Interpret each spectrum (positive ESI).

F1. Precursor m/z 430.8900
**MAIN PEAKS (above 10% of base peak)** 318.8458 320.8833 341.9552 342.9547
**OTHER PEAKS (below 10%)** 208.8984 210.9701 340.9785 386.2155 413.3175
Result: Likely inorganic or metal-containing ion. RT 0.1 min.

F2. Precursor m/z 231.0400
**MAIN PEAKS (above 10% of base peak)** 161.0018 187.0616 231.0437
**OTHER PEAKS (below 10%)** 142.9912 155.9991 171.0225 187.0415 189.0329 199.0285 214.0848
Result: Likely formula C8H10N2O4S ([M+H]+, ion C8H11N2O4S+). RT 0.4 min.
Peak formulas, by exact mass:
- m/z 142.9912 C4H3N2O2S+ (loss of C4H8O2)
- m/z 155.9991 C5H4N2O2S+•
- m/z 161.0018 C4H5N2O3S+ (loss of C4H6O)
- m/z 171.0225 C6H7N2O2S+ (loss of C2H4O2)
- m/z 189.0329 C6H9N2O3S+ (loss of C2H2O)
- m/z 231.0437 C8H11N2O4S+ precursor

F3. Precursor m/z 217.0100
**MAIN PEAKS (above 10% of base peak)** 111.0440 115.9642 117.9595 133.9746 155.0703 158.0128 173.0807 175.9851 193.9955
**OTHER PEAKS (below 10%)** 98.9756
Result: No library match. Formula: undetermined. RT 1.0 min.

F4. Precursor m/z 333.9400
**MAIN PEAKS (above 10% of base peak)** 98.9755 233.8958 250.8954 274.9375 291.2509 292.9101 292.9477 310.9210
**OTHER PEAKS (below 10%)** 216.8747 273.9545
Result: Likely inorganic or metal-containing ion. RT 1.0 min.

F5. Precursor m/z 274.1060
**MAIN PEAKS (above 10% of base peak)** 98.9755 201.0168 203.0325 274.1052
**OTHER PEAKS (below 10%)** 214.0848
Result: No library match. Formula: undetermined. RT 1.5 min.

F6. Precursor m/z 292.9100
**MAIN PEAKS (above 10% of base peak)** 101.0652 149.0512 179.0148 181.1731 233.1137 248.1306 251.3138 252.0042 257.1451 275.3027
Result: Likely inorganic or metal-containing ion. This scan alone may not settle the call. RT 1.7 min.

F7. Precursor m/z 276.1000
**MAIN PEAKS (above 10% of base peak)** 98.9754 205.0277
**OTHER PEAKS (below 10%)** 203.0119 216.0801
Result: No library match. Candidate ion formulas, none certain: C10H18N3O4S+ (84% of fragment height); C18H14NO2+ (64% of fragment height). RT 1.7 min.

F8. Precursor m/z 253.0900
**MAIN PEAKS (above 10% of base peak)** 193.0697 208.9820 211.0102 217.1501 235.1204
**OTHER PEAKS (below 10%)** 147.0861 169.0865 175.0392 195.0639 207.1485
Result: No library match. Formula: undetermined. Losses from the precursor: C2H4O2 to 193.0697. Small ions: 169.0865 C9H13O3+. RT 2.2 min.

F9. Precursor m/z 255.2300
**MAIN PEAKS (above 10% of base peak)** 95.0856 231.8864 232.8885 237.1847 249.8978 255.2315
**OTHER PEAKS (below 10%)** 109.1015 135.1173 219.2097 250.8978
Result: Ion formula probably C16H31O2+. This spectrum alone may not be enough to confirm it. Much of the strong signal is not assigned to this ion. RT 2.4 min.

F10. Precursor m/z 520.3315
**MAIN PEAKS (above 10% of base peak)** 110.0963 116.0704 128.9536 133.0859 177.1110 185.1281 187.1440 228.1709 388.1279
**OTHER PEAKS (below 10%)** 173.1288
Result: Ion formula probably C22H50NO12+. This scan alone may not settle the call. RT 3.4 min.

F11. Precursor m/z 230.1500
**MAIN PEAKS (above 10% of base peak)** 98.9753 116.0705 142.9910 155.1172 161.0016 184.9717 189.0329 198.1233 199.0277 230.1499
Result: Composition C10H20N3O3+; not identified further. This scan alone may not settle the call. RT 3.5 min.
Peak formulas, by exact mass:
- m/z 116.0705 C5H10NO2+ (loss of C5H10N2O)
- m/z 155.1172 C8H15N2O+ (loss of C2H5NO2)
- m/z 198.1233 C9H16N3O2+ (loss of CH4O)
- m/z 230.1499 C10H20N3O3+ precursor

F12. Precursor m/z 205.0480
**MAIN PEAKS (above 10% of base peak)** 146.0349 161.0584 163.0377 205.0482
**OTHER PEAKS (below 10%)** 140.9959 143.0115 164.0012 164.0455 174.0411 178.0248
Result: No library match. Candidate ion formulas, none certain: C5H10N4O3P+ (75% of fragment height); C6H10ClN4O2+ (72% of fragment height). Losses from the precursor: C2H2O to 163.0377, CO2 to 161.0584. RT 3.7 min.

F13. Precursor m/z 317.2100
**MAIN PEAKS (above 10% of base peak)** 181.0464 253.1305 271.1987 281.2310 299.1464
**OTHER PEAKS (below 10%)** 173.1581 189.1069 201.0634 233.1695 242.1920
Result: Composition C20H29O3+; not identified further. This scan alone may not settle the call. Much of the strong signal is not assigned to this ion. RT 4.1 min.

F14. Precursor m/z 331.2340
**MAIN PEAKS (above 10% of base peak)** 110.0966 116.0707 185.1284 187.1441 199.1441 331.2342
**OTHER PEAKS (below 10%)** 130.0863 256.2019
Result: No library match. Candidate ion formulas, none certain: C15H31N4O4+ (97% of fragment height). If right, neutral C15H30N4O4, [M+H]+. If C15H31N4O4+: peaks explained: 256.2019 C13H26N3O2+, 199.1441 C10H19N2O2+, 187.1441 C9H19N2O2+, 185.1284 C9H17N2O2+, 130.0863 C6H12NO2+, 116.0707 C5H10NO2+, 110.0966 C7H12N+. RT 4.9 min.

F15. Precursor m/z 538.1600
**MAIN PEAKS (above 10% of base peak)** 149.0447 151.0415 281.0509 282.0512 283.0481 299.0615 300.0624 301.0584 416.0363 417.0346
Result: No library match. Formula: undetermined. RT 6.2 min.

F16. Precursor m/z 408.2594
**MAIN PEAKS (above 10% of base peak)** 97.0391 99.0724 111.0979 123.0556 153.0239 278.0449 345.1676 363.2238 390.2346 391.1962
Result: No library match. Formula: undetermined. Small ions: 123.0556 C6H7N2O+, 97.0391 C4H5N2O+. RT 6.3 min.

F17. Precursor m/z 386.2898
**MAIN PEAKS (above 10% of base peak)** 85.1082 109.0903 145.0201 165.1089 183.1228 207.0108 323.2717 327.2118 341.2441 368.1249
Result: Ion formula probably C21H40NO5+. This scan alone may not settle the call. Much of the strong signal is not assigned to this ion. RT 7.1 min.

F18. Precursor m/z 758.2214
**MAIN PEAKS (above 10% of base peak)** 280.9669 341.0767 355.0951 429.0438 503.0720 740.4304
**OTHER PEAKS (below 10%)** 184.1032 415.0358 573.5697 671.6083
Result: Likely siloxane background ion. This scan alone may not settle the call. RT 7.5 min.

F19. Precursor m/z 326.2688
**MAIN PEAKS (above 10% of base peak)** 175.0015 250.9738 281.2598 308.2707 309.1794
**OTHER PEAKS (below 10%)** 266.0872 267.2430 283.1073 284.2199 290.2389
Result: Ion formula probably C19H36NO3+. Another ion of the same compound would help confirm this. Much of the strong signal is not assigned to this ion. RT 7.9 min.

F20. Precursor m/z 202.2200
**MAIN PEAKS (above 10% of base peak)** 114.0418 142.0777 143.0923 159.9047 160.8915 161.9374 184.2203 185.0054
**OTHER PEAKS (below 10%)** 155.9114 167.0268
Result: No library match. Formula: undetermined. RT 8.0 min.

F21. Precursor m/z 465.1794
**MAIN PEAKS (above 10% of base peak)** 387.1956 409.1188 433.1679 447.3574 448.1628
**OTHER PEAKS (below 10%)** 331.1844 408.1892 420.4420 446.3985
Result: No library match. Candidate ion formulas, none certain: C21H29N4O6S+ (53% of fragment height). Losses from the precursor: C4H8 to 409.1188. RT 8.5 min.

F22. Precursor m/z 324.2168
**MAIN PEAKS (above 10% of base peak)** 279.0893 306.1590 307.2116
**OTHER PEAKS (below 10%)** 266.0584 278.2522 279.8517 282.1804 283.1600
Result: Ion formula probably C18H30NO4+. Much of the strong signal is not assigned to this ion. RT 9.0 min.

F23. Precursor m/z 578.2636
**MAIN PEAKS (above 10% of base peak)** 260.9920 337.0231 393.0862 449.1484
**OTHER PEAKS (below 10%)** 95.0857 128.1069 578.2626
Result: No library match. Formula: undetermined. RT 9.2 min.

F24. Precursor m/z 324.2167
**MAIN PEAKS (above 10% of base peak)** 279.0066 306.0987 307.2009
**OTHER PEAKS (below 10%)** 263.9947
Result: Ion formula probably C18H30NO4+. Much of the strong signal is not assigned to this ion. RT 10.0 min.

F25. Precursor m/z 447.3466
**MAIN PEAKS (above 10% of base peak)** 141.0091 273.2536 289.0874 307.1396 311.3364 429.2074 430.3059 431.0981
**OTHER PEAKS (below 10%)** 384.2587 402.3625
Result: Ion formula probably C28H47O4+. Much of the strong signal is not assigned to this ion. RT 10.3 min.

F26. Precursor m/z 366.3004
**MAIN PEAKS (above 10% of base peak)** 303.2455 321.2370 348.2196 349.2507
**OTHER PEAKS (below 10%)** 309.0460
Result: Ion formula probably C22H40NO3+. Much of the strong signal is not assigned to this ion. RT 10.4 min.

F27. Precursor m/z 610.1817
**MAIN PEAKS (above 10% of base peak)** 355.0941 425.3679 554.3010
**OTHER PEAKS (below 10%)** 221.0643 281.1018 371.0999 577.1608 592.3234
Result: Likely siloxane background ion. This scan alone may not settle the call. RT 11.3 min.

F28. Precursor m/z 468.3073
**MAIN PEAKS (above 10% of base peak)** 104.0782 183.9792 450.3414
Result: Ion formula probably C22H47NO7P+. Much of the strong signal is not assigned to this ion. RT 12.6 min.

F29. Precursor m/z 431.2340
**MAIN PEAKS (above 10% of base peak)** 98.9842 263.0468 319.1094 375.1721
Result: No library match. Candidate ion formulas, none certain: C25H36O4P+ (90% of fragment height). Losses from the precursor: C4H8 to 375.1721. RT 12.8 min.

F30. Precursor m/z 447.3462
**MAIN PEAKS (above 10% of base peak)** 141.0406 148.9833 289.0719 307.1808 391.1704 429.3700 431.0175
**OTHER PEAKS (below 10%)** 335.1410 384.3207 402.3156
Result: Composition C28H47O4+; not identified further. This scan alone may not settle the call. Much of the strong signal is not assigned to this ion. RT 13.2 min.

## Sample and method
Source: Mus musculus
Mass spectrometer: LTQ Orbitrap Velos
Study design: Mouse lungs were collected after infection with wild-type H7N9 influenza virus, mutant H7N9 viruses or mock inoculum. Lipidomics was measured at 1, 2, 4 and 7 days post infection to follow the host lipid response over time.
Run details: method: lipidomics LC-MS/MS positive mode, LTQ Orbitrap Velos; time: 1 days; material: lung
Title: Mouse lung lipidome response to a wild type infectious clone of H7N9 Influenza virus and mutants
Keywords: omics, lipidomics, H7N9
MassIVE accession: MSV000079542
